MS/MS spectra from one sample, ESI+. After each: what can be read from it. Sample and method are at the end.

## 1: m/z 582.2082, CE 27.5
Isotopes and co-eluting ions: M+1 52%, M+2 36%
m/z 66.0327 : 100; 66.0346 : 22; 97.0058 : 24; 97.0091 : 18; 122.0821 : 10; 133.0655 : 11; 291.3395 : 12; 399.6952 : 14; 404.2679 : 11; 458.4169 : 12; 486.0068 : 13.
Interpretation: Low-mass fragments fit 122.0821 C4H12NO3+, 66.0346 C4H4N+. Formula: undetermined. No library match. Eluted at 248 s.

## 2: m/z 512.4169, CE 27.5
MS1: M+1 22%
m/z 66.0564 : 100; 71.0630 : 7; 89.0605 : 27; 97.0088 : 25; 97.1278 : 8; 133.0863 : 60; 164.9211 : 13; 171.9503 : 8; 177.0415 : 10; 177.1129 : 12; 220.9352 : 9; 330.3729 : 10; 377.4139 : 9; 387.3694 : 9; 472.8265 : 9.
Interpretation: Low-mass fragments fit 133.0863 C6H13O3+, 89.0605 C4H9O2+. Formula: undetermined. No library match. Eluted at 10 s.

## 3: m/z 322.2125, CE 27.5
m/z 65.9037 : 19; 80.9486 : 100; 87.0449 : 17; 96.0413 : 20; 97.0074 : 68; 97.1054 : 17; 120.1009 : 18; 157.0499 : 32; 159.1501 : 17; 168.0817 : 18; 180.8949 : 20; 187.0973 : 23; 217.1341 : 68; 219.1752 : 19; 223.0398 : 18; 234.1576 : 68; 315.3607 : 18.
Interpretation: Low-mass fragments fit 159.1501 C8H19N2O+, 87.0449 C4H7O2+. Formula: undetermined. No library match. The spectrum may be mixed. Eluted at 88 s.

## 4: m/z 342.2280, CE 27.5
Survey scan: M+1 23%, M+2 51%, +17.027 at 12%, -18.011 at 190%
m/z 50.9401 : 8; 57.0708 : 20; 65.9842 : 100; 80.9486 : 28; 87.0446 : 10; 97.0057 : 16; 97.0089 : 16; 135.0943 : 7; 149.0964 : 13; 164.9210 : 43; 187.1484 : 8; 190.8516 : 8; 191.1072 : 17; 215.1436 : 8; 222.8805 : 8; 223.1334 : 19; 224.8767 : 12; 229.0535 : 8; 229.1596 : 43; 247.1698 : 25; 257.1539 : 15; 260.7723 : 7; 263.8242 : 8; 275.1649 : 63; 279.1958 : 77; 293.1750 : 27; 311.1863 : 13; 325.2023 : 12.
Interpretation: C18H32NO5+; most likely C18H28O5 as [M+NH4]+. No structure assigned. Eluted at 71 s.
Fragment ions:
  m/z 57.0708 C4H9+
  m/z 87.0446 C4H7O2+
  m/z 149.0964 C10H13O+
  m/z 187.1484 C14H19+
  m/z 215.1436 C15H19O+
  m/z 223.1334 C13H19O3+
  m/z 229.1596 C16H21O+
  m/z 247.1698 C16H23O2+ loss of C2H9NO3
  m/z 257.1539 C17H21O2+ loss of CH11NO3
  m/z 275.1649 C17H23O3+ loss of CH9NO2
  m/z 279.1958 C17H27O3+ loss of CH5NO2
  m/z 311.1863 C17H27O5+ loss of CH5N
  m/z 325.2023 C18H29O5+ loss of NH3

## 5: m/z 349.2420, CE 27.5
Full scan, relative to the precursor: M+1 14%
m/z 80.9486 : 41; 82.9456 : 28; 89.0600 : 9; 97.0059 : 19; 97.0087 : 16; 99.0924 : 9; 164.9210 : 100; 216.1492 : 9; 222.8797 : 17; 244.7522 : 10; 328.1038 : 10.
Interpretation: Low-mass fragments fit 99.0924 C5H11N2+, 89.0600 C4H9O2+. Formula: undetermined. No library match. Eluted at 82 s.

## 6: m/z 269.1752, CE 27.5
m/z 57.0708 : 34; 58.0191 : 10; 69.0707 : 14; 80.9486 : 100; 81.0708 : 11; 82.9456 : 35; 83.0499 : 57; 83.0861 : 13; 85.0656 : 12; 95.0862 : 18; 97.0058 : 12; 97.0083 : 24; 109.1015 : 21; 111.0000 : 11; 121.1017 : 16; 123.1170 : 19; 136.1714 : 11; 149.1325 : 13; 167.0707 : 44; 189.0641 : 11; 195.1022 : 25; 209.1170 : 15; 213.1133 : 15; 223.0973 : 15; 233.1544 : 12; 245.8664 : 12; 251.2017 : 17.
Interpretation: The ion is C15H25O4+. The spectrum may be mixed. Eluted at 77 s.
Fragment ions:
  m/z 57.0708 C4H9+
  m/z 69.0707 C5H9+
  m/z 81.0708 C6H9+
  m/z 83.0499 C5H7O+
  m/z 83.0861 C6H11+
  m/z 85.0656 C5H9O+
  m/z 95.0862 C7H11+
  m/z 109.1015 C8H13+
  m/z 121.1017 C9H13+
  m/z 123.1170 C9H15+
  m/z 149.1325 C11H17+
  m/z 167.0707 C9H11O3+
  m/z 195.1022 C11H15O3+ loss of C4H10O
  m/z 213.1133 C11H17O4+ loss of C4H8
  m/z 233.1544 C15H21O2+ loss of 2 H2O

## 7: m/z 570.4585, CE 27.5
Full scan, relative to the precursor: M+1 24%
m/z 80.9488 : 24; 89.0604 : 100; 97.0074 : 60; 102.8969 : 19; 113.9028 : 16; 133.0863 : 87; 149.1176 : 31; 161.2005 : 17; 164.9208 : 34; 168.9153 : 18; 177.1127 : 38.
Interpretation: Best ion formula, uncertain: C29H64NO9+. This spectrum alone may not be enough to confirm it. Eluted at 102 s.
Fragment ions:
  m/z 89.0604 C4H9O2+
  m/z 133.0863 C6H13O3+
  m/z 149.1176 C7H17O3+
  m/z 177.1127 C8H17O4+
Possible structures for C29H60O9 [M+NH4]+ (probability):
  CCCCCCCCCCCCCOCCOCCOCCOCCOCCOCCOCCOCCO 34%
  CC(C)CCCCCCCCCCOCCOCCOCCOCCOCCOCCOCCOCCO 5%
  other 61%

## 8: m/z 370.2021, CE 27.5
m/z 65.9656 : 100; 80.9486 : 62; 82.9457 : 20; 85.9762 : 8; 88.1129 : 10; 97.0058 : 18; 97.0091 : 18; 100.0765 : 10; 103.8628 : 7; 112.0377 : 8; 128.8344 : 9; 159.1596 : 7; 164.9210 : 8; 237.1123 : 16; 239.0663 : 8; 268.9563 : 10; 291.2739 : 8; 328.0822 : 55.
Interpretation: Low-mass fragments fit 100.0765 C5H10NO+, 88.1129 C5H14N+. Formula: undetermined. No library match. The spectrum may be mixed. Eluted at 80 s.

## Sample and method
Source: Homo sapiens
Instrument: Thermo Q Exactive Orbitrap
Preparation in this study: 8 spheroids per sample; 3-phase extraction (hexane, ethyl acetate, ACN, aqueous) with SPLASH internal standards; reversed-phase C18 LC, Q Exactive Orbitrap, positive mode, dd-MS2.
Treatment: adipogenic differentiation cocktail
Extract: hexane phase
Material: Adipocyte spheroids
Strain: TERT-hWA
Method: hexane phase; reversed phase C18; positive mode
Time: day 12
Study: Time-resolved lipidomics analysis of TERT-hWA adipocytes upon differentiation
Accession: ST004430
